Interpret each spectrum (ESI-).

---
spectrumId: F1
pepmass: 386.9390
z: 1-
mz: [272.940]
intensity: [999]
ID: Reads as inorganic or metal-containing ion. This scan alone may not settle the call. Observed at 588 s. CE 35.

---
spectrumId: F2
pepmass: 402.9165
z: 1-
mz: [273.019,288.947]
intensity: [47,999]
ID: Reads as inorganic or metal-containing ion. This scan alone may not settle the call. Observed at 588 s. CE 35.

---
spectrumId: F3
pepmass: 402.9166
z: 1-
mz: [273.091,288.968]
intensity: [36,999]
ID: Reads as inorganic or metal-containing ion. This scan alone may not settle the call. Observed at 590 s. CE 35.

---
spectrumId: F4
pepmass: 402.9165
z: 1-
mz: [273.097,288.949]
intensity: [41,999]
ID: Reads as inorganic or metal-containing ion. Observed at 591 s. CE 35.

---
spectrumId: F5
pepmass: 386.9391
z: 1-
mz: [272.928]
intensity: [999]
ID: Reads as inorganic or metal-containing ion. This scan alone may not settle the call. Observed at 591 s. CE 35.

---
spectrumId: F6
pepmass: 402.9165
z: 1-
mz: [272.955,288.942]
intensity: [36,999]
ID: Reads as inorganic or metal-containing ion. This scan alone may not settle the call. Observed at 593 s. CE 35.

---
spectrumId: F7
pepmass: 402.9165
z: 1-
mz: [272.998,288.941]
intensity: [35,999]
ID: Reads as inorganic or metal-containing ion. This scan alone may not settle the call. Observed at 594 s. CE 35.

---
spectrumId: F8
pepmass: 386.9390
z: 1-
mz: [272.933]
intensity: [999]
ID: Reads as inorganic or metal-containing ion. This scan alone may not settle the call. Observed at 594 s. CE 35.

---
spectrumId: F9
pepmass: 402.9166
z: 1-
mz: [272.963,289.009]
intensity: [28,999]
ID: Reads as inorganic or metal-containing ion. This scan alone may not settle the call. Observed at 596 s. CE 35.

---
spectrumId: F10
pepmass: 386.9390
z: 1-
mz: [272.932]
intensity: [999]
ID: Reads as inorganic or metal-containing ion. This scan alone may not settle the call. Observed at 596 s. CE 35.

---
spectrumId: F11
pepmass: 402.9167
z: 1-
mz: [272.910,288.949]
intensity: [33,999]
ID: Reads as inorganic or metal-containing ion. This scan alone may not settle the call. Observed at 597 s. CE 35.

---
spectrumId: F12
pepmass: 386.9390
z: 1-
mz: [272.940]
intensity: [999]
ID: Reads as inorganic or metal-containing ion. This scan alone may not settle the call. Observed at 597 s. CE 35.

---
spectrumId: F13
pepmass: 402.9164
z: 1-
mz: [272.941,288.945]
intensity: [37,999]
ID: Reads as inorganic or metal-containing ion. This scan alone may not settle the call. Observed at 599 s. CE 35.

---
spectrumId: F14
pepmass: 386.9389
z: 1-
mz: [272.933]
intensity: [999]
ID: Reads as inorganic or metal-containing ion. This scan alone may not settle the call. Observed at 599 s. CE 35.

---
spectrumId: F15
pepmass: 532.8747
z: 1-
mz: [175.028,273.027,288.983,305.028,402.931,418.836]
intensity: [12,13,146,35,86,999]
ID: Reads as inorganic or metal-containing ion. Observed at 599 s. CE 35.

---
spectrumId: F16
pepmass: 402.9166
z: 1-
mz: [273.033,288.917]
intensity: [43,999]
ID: Reads as inorganic or metal-containing ion. This scan alone may not settle the call. Observed at 600 s. CE 35.

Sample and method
Listed for the study as a whole: Petroselinum crispum, blank sample
Acquired on: LTQ-FT (Thermo Fisher Scientific)
Sample metadata: organism: Petroselinum crispum; tissue: shoot; cultivar: Paramount; treatment: cultivation shelf grown
Study: LC-MS analysis of parsley
Repository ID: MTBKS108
